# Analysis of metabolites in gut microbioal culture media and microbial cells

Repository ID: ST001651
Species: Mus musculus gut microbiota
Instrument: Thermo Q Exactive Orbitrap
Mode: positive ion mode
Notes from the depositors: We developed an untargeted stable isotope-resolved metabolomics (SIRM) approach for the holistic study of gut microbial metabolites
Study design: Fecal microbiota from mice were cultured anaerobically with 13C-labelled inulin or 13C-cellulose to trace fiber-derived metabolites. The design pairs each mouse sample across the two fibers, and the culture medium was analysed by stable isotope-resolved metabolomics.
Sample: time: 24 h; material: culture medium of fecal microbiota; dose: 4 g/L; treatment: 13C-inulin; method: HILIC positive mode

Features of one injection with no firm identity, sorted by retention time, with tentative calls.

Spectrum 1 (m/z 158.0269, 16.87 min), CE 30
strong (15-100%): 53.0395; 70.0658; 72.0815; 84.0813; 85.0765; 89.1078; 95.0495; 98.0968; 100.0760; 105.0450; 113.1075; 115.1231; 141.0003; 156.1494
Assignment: [M+H]+ of C6H7NO2S; best candidate, uncertain: Benzenesulfonamide, NS(=O)(=O)c1ccccc1. Some main peaks are unassigned, so the spectrum may be mixed. The spectrum may be mixed.

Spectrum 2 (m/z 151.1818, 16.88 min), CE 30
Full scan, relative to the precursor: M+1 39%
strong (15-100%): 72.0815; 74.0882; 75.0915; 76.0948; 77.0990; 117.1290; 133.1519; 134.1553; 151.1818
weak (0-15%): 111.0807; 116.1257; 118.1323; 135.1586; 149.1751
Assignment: Mass differences fit NH3 to 134.1553.

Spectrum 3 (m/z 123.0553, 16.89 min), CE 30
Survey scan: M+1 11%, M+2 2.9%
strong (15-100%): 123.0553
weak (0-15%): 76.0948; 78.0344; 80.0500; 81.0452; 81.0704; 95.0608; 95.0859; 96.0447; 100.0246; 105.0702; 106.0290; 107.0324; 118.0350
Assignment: [M+H]+ of C6H6N2O, probably Nicotinamide, NC(=O)c1cccnc1. Confidence 0.72.
Ranked candidates for C6H6N2O [M+H]+: Nicotinamide, NC(=O)c1cccnc1: 72% | 4H-pyridine-4-carboxamide, NC(=O)C1C=C=NC=C1: 9% | 2-amino-4-iminocyclohexa-2,5-dien-1-one, N=C1C=CC(=O)C(N)=C1: 6% | 3-amino-4-iminocyclohexa-2,5-dien-1-one, N=C1C=CC(=O)C=C1N: 4% | none of these: 9%
Peaks: 78.0344: C5H4N+ (CH3NO lost) | 80.0500: C5H6N+ (HNCO lost) | 81.0452: C4H5N2+ (C2H2O lost) | 95.0608: C5H7N2+ (CO lost) | 96.0447: C5H6NO+ (HCN lost) | 106.0290: C6H4NO+ (NH3 lost) | 123.0553: precursor

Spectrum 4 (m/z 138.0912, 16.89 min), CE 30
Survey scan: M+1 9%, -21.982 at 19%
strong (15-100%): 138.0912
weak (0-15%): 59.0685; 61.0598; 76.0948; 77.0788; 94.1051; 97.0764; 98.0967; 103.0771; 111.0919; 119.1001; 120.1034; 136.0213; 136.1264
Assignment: Tentative composition C8H12NO+.

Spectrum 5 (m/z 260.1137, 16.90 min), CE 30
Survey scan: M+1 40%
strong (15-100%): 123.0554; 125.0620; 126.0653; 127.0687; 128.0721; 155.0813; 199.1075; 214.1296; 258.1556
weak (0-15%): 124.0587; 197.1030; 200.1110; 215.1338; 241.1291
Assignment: Mass differences fit C5H8O4 to 128.0721. By mass alone: 123.0554 C6H7N2O+.

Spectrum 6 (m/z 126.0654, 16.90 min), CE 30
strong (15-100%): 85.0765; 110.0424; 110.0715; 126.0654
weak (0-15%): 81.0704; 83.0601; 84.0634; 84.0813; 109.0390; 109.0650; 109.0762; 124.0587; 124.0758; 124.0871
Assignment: Mass differences fit NH3 to 109.0390. By mass alone: 110.0715 C5H8N3+, 83.0601 C4H7N2+. Often a marker: 110.0715 (histidine immonium); isomers are possible.

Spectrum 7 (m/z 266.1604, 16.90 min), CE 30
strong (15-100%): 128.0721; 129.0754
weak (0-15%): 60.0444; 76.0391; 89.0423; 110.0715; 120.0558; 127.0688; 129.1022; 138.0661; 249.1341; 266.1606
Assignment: Ion formula C12H20N5O2+; adduct and structure open. This scan alone may not settle the call. The spectrum may be mixed.

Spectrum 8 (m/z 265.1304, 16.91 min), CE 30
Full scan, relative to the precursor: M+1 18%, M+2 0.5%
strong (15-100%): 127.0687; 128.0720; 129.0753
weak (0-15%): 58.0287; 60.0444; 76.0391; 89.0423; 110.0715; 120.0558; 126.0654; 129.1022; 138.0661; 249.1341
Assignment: By mass alone: 138.0661 C6H8N3O+, 110.0715 C5H8N3+.

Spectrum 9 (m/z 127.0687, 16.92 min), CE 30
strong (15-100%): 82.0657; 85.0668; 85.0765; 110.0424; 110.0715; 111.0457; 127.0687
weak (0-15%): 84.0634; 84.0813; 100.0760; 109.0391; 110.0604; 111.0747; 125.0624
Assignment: No annotation. The spectrum may be mixed.

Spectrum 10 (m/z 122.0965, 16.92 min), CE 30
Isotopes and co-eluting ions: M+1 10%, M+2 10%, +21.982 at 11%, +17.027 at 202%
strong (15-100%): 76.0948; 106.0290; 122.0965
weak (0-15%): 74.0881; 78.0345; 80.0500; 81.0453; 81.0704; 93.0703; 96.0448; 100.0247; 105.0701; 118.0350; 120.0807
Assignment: Tentative composition C8H12N+. This ion alone may not settle the call.

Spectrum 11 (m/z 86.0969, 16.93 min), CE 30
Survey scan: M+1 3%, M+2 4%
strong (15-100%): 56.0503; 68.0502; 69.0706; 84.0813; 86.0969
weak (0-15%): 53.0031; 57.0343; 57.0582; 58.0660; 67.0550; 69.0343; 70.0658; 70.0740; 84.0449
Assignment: Likely formula C5H11N ([M+H]+, ion C5H12N+).

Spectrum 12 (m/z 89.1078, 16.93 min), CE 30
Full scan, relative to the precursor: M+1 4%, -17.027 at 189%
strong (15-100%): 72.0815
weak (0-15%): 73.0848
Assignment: Likely formula C4H12N2 ([M+H]+, ion C4H13N2+). Likely class: Organonitrogen compounds. Confidence 0.81.
Ranked candidates for C4H12N2 [M+H]+: Putrescine, NCCCCN: 16% | 1,1-Dimethylethylenediamine, CN(C)CCN: 5% | N-Ethylethylenediamine, CCNCCN: 3% | none of these: 76%
Peaks: 72.0815: C4H10N+ (NH3 lost)

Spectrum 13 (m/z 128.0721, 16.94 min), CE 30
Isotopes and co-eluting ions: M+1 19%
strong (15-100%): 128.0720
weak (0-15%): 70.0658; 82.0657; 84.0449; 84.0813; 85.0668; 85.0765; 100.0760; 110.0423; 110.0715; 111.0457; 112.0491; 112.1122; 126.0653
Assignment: Mass differences fit NH3 to 111.0457, HNCO to 85.0668, CH2O2 to 82.0657. By mass alone: 100.0760 C5H10NO+, 84.0813 C5H10N+, 84.0449 C4H6NO+, 82.0657 C5H8N+, 70.0658 C4H8N+. Often a marker: 84.0813 (lysine or pipecolate immonium), 84.0449 (glutamate or glutamine fragment), 70.0658 (proline immonium); isomers are possible.

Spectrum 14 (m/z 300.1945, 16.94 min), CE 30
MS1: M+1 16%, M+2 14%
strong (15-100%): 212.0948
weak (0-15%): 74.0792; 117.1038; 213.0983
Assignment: Not annotated.

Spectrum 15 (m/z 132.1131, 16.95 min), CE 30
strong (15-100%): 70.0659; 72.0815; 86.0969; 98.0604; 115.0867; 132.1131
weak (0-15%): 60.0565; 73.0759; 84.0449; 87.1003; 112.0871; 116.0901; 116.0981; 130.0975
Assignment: Likely formula C5H13N3O ([M+H]+, ion C5H14N3O+). The spectrum may be mixed.
